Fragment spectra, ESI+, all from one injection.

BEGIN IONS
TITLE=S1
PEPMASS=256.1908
108.0806 654 C7H10N+ loss of C7H16O3
119.0827 70
147.1167 266 C11H15+ loss of C3H11NO3
164.1438 902 C11H18N+ loss of C3H8O3
165.1486 121
168.1017 999 C9H14NO2+ loss of C5H12O
169.1068 79
175.1108 105 C12H15O+ loss of C2H11NO2
182.1165 506 C10H16NO2+ loss of C4H10O
224.1641 683 C13H22NO2+ loss of CH4O
225.1662 100
238.1801 237 C14H24NO2+ loss of H2O
239.1850 79
256.1901 177 precursor
END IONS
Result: Likely formula C14H25NO3 ([M+H]+, ion C14H26NO3+). Confidence 0.85. It comes off at 3.7 min.

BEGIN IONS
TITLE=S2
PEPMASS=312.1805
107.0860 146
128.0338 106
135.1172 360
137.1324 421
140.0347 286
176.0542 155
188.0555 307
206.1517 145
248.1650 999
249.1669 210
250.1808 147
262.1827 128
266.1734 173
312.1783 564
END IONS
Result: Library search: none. Tentative formulas, best first: C16H26NO5+, score 0.88. The first would be C16H25NO5 as [M+H]+. Assuming C16H26NO5+: peaks explained: 250.1808 C15H24NO2+, 248.1650 C15H22NO2+, 188.0555 C7H10NO5+, 140.0347 C6H6NO3+, 137.1324 C10H17+, 135.1172 C10H15+, 128.0338 C5H6NO3+, 107.0860 C8H11+. Precursor loses CH2O2 + H2O to 248.1650. It comes off at 4.0 min.

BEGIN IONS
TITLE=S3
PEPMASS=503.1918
119.0485 104 C8H7O+
137.0593 766 C8H9O2+
138.0625 88
147.0439 999 C9H7O2+
148.0508 96
161.0607 140
175.0759 199 C11H11O2+
187.0714 78
247.0759 81 C17H11O2+
247.0939 80
251.1078 225
279.1006 164 C18H15O3+
311.1298 219
501.1612 95
END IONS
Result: Likely Dehydrodiconiferyl alcohol 4-O-beta-D-glucopyranoside, COc1cc(C2Oc3c(OC)cc(C=CCO)cc3C2CO)ccc1OC1OC(CO)C(O)C(O)C1O or a close isomer (C26H32O11, [M+H-H2O]+). Confidence 0.74. It comes off at 3.8 min.
Structure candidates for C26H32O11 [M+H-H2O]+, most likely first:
Dehydrodiconiferyl alcohol 4-O-beta-D-glucopyranoside, COc1cc(C2Oc3c(OC)cc(C=CCO)cc3C2CO)ccc1OC1OC(CO)C(O)C(O)C1O, p=0.45
other, p=0.55

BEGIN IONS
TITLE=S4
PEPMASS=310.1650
93.0700 46 C7H9+
107.0857 156 C8H11+
119.0857 21
135.1168 999 C10H15+ loss of C6H9NO5
136.1205 96
142.0493 22
158.0448 22
174.0400 22
216.0866 44 C9H14NO5+ loss of C7H10
254.1022 22
310.1653 131 precursor
END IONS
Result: Best ion formula, uncertain: C16H24NO5+. Confidence 0.53. It comes off at 3.7 min.

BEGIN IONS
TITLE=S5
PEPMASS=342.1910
107.0855 87 C8H11+
135.1165 999 C10H15+
136.1207 125
140.0339 26
176.0564 38
180.0653 35
188.0548 156 C7H10NO5+ loss of C10H18O
194.0796 50
254.1027 540 C12H16NO5+ loss of C5H12O
255.1054 43
282.1716 27
310.1649 791 C16H24NO5+ loss of CH4O
311.1691 125
342.1919 162 precursor
END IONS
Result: Best ion formula, uncertain: C17H28NO6+. Confidence 0.78. It comes off at 3.5 min.

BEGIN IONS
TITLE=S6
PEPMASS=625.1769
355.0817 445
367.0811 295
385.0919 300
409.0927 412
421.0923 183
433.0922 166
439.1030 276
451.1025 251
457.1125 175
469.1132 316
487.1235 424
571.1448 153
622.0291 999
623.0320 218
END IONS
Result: Ion formula C28H33O16+; adduct and structure open. Much of the strong signal is not assigned to this ion. It comes off at 3.5 min.

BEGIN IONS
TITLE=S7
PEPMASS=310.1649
93.0707 40
107.0857 153 C8H11+
108.0881 21
135.1166 999 C10H15+ loss of C6H9NO5
136.1210 104
216.0866 38
248.1646 59 C15H22NO2+ loss of CH2O3
254.1036 21
310.1657 106 precursor
END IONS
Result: Best ion formula, uncertain: C16H24NO5+. Confidence 0.53. It comes off at 3.8 min.

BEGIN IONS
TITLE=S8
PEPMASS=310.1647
93.0705 32
105.0672 25
107.0856 149 C8H11+
128.0429 24
135.1175 999 C10H15+ loss of C6H9NO5
136.1194 111
188.0560 33
310.1644 136 precursor
END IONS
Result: Best ion formula, uncertain: C16H24NO5+. Confidence 0.53. It comes off at 3.6 min.

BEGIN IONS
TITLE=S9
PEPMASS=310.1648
93.0700 68 C7H9+
107.0852 131 C8H11+
119.0869 29
135.1165 999 C10H15+ loss of C6H9NO5
136.1186 105
216.0883 24
254.1040 22
310.1636 51 precursor
END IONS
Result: Best ion formula, uncertain: C16H24NO5+. Confidence 0.53. It comes off at 3.5 min.

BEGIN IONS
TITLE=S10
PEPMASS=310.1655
93.0705 70 C7H9+
107.0856 183 C8H11+
135.1169 999 C10H15+ loss of C6H9NO5
136.1202 116
156.0296 27
174.0381 28
216.0878 33
248.1658 49
310.1647 118 precursor
END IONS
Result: Best ion formula, uncertain: C16H24NO5+. Confidence 0.53. It comes off at 3.8 min.

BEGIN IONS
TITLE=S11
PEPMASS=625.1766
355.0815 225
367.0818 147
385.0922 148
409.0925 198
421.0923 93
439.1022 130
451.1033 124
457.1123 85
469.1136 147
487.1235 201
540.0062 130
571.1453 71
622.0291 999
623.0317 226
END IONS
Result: Ion formula C28H33O16+; adduct and structure open. Much of the strong signal is not assigned to this ion. It comes off at 3.5 min.

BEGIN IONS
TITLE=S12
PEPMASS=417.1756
85.0298 58
109.0308 45
109.1011 67 C8H13+
123.1148 57
127.0400 70
139.1112 51 C9H15O+
151.1129 58
153.1274 44 C10H17O+
169.1223 999 C10H17O2+
170.1248 60
177.0543 201 C10H9O3+
177.1291 63
217.1568 54
235.1684 109 C15H23O2+ loss of C4H6O8
END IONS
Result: Likely formula C19H28O10 ([M+H]+, ion C19H29O10+). This scan alone may not settle the call. Confidence 0.70. It comes off at 3.8 min.

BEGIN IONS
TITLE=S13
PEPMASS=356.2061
135.1176 999 C10H15+
137.0606 219
159.1172 172 C12H15+ loss of C6H15NO6
175.0768 141
217.1580 248 C15H21O+ loss of C3H9NO5
222.1114 146 C12H16NO3+ loss of C6H14O3
278.1755 303 C16H24NO3+ loss of C2H6O3
282.1322 265
310.1640 778 C16H24NO5+ loss of C2H6O
327.0793 122
338.1945 735
339.1927 153
340.1750 191 C17H26NO6+ loss of CH4
356.2079 401 precursor
END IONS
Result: Likely formula C18H29NO6 ([M+H]+, ion C18H30NO6+). This scan alone may not settle the call. Confidence 0.80. It comes off at 3.6 min.

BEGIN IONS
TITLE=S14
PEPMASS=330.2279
108.0804 110 C7H10N+
113.0599 47 C6H9O2+
135.1166 78 C10H15+ loss of C7H17NO5
138.0918 72 C8H12NO+ loss of C9H20O4
164.1436 55 C11H18N+ loss of C6H14O5
194.1530 85 C12H20NO+ loss of C5H12O4
210.1124 447
224.1649 208 C13H22NO2+ loss of C4H10O3
228.1233 145 C11H18NO4+ loss of C6H14O
266.1748 550 C15H24NO3+ loss of C2H8O2
267.1784 82
284.1855 999 C15H26NO4+ loss of C2H6O
285.1885 145
330.2276 371 precursor
END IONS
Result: Best ion formula, uncertain: C17H32NO5+. Confidence 0.54. It comes off at 3.5 min.

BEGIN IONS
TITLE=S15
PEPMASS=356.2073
93.0702 36
107.0855 70 C8H11+
135.1168 797 C10H15+
136.1198 80
140.0340 37
176.0551 44 C6H10NO5+ loss of C12H20O
188.0555 211 C7H10NO5+ loss of C11H20O
194.0811 63 C10H12NO3+ loss of C8H18O3
254.1021 782 C12H16NO5+ loss of C6H14O
255.1059 84
282.1710 39
310.1653 999 C16H24NO5+ loss of C2H6O
311.1683 147
356.2075 188 precursor
END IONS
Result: Likely formula C18H29NO6 ([M+H]+, ion C18H30NO6+). Confidence 0.77. It comes off at 3.9 min.

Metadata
Source given for the study: food metagenome
Mass spectrometer: maXis
Food category: food_source_plant
Method: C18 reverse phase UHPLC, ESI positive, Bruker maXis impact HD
Material: Lemon_raw
Setting: solid material, frozen
Extract: ethanol-water (19:1)
Title: GFOP - Food - Beverage - Data set 1
Accession: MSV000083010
